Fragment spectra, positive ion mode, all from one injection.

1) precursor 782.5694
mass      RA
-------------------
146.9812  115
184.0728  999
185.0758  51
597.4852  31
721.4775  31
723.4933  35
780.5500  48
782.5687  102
Ion formula probably C44H81NO8P+. Class: Glycerophospholipids. tR 499 s.

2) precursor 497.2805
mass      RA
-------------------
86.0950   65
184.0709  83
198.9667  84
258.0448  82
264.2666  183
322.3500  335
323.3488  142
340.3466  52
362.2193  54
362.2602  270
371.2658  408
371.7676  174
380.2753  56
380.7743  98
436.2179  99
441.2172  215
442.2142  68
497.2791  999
Ion formula probably C24H41N4O5S+. This scan alone may not settle the call. tR 470 s.

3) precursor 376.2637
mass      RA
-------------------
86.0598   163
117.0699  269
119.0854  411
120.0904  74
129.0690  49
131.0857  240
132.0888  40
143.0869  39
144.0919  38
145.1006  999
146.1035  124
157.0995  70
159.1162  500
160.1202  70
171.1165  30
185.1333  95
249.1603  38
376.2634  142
Likely formula C26H33NO ([M+H]+, ion C26H34NO+). tR 448 s.
Peak assignments: 86.0598: C4H8NO+ | 117.0699: C9H9+ | 119.0854: C9H11+ | 129.0690: C10H9+ | 131.0857: C10H11+ | 145.1006: C11H13+ | 159.1162: C12H15+ | 185.1333: C14H17+ | 376.2634: precursor

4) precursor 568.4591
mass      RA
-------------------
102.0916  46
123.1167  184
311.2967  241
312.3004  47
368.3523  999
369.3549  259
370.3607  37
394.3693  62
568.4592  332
Likely formula C33H61NO6 ([M+H]+, ion C33H62NO6+). tR 477 s.
Candidates for C33H61NO6 [M+H]+, with the chance of each: CCCCCCCCCCCCCCCCCC(=O)OCCN1C(C)(C)CC(OC(=O)CCC(=O)O)CC1(C)C (in silico): 21% | something else: 79%
Peak assignments: 102.0916: C5H12NO+ | 123.1167: C9H15+ | 368.3523: C23H46NO2+ | 568.4592: precursor

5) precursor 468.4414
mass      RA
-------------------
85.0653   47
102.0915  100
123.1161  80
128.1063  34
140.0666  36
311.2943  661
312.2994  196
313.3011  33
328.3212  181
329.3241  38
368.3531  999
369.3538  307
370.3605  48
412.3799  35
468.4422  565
Tentatively CCCCCCCCCCCCCCCCCC(=O)OCCN1C(C)(C)CC(O)CC1(C)C or a related isomer (C29H57NO3, [M+H]+). Class: Fatty Acyls. tR 471 s.
Candidates for C29H57NO3 [M+H]+, with the chance of each: CCCCCCCCCCCCCCCCCC(=O)OCCN1C(C)(C)CC(O)CC1(C)C: 63% | something else: 37%
Peak assignments: 85.0653: C5H9O+ | 102.0915: C5H12NO+ | 123.1161: C9H15+ | 311.2943: C20H39O2+ | 328.3212: C20H42NO2+ | 368.3531: C23H46NO2+ | 468.4422: precursor

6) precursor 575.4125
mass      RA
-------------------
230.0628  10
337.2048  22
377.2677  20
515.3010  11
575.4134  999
Ion formula probably C29H60NaO9+. Another ion of the same compound would help confirm this. tR 454 s.

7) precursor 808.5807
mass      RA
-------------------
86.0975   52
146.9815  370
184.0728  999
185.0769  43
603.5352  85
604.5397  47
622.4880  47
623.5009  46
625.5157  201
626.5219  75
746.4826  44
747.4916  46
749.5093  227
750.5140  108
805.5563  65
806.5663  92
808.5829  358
A weak lead: PC 38:6, C46H80NO8P, [M+H]+. What was isolated is the M+2 isotope of that ion. tR 498 s.

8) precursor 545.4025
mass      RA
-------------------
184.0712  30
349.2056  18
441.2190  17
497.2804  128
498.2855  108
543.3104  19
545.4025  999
Ion formula probably C28H58NaO8+. Another ion of the same compound would help confirm this. tR 477 s.

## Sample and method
Organism or sample type: Mus musculus
Instrument: impact
Preparation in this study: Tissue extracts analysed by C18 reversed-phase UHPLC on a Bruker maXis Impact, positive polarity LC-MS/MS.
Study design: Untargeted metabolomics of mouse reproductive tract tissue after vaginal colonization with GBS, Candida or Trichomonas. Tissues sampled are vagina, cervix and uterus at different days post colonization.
Method: C18 RP-UHPLC positive maXis Impact
Material: vagina
